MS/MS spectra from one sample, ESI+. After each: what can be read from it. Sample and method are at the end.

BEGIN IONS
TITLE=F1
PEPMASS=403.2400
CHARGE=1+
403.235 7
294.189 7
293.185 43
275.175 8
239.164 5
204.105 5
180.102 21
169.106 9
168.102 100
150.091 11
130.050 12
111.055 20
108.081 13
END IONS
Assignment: Low-mass fragments fit 130.050 C5H8NO3+, 111.055 C5H7N2O+, 108.081 C7H10N+. Elutes at 3.1 min.

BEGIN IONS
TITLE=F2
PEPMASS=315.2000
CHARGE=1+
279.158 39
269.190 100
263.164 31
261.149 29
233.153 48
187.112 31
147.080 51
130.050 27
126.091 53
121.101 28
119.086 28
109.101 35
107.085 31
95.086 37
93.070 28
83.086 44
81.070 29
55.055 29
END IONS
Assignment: Low-mass fragments fit 109.101 C8H13+, 107.085 C8H11+, 95.086 C7H11+, 93.070 C7H9+, 83.086 C6H11+, 81.070 C6H9+, 55.055 C4H7+. Elutes at 3.1 min.

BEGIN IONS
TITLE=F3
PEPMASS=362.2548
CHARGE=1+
345.170 29
309.205 36 C18H29O4+ (2 H2O + NH3 lost)
291.195 100 C18H27O3+ (H9NO3 lost)
273.184 39 C18H25O2+ (H11NO4 lost)
151.075 32 C9H11O2+
139.075 33 C8H11O2+
126.091 44
123.080 25 C8H11O+
121.101 25
121.065 56 C8H9O+
107.085 26 C8H11+
97.065 36 C6H9O+
95.086 32 C7H11+
93.070 32 C7H9+
83.086 38 C6H11+
81.070 35 C6H9+
57.070 33 C4H9+
55.055 26 C4H7+
END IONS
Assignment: Tentative composition C18H36NO6+. A better scan would help confirm this. Estimated probability 0.89. Elutes at 3.1 min.

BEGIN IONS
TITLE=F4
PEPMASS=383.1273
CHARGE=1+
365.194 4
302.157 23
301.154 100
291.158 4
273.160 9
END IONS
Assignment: Formula candidates: C17H23N2O6S+ (score 0.10, explains 57%). Elutes at 3.1 min.

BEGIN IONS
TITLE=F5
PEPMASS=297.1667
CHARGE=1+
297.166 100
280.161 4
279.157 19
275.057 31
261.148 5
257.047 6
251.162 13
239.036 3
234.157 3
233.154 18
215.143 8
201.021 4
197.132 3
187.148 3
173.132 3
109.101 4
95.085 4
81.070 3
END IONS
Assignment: Tentative composition C14H26NaO5+. A better scan would help confirm this. Elutes at 3.2 min.

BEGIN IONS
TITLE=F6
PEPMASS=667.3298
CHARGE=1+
667.332 100 C33H48N4NaO9+ (precursor)
649.321 23 C33H46N4NaO8+ (H2O lost)
512.237 20
494.226 13
394.187 11
393.185 32
347.158 17
346.147 12
345.142 65
339.169 23
327.168 18
325.152 23
301.153 12
245.126 17
222.075 11
202.084 12 C10H13NNaO2+
180.101 20 C10H14NO2+
148.073 22 C7H11NNaO+
END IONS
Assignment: Likely formula C33H48N4O9 ([M+Na]+, ion C33H48N4NaO9+). Estimated probability 0.75. Elutes at 3.2 min.

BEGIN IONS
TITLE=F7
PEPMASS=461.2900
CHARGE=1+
443.275 38
425.267 29 C27H37O4+ (2 H2O lost)
379.264 18 C26H35O2+ (CH6O4 lost)
333.113 100
314.223 33 C21H30O2+•
298.057 17
173.132 27 C13H17+
157.101 17 C12H13+
145.101 16 C11H13+
131.086 16 C10H11+
130.050 18
121.101 19
109.101 16 C8H13+
107.086 23 C8H11+
105.070 17 C8H9+
95.086 23 C7H11+
93.070 18 C7H9+
81.070 27 C6H9+
END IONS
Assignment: Tentative composition C27H41O6+. Estimated probability 0.77. Elutes at 3.2 min.
Chance of each structure for C27H40O6 [M+H]+: 22% Lucidenic acid N, CC(CCC(=O)O)C1CC(=O)C2(C)C3=C(C(=O)CC12C)C1(C)CCC(O)C(C)(C)C1CC3O | 6% CC1CCC2(OC1)OC1CC3C4CCC5CC(=O)OCCC5(C)C4CC(=O)OC3(C)C1C2C | 72% other

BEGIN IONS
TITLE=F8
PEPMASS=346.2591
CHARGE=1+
346.259 19 C18H36NO5+ (precursor)
329.211 10
311.196 5
283.205 7
283.169 5
265.195 4
232.154 5 C11H22NO4+
211.132 6
196.133 4
173.118 10 C9H17O3+
160.133 11 C8H18NO2+
155.107 5 C9H15O2+
142.123 6 C8H16NO+
139.112 4 C9H15O+
99.080 4 C6H11O+
60.045 100 C2H6NO+
END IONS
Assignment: Tentative composition C18H36NO5+. A better scan would help confirm this. Estimated probability 0.86. Elutes at 3.2 min.

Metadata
Source: Rattus norvegicus
Acquired on: Q Exactive
Study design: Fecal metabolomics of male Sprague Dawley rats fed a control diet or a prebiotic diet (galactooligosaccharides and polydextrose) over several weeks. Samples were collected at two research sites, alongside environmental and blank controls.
Material: feces
Study: ONR RatStudy
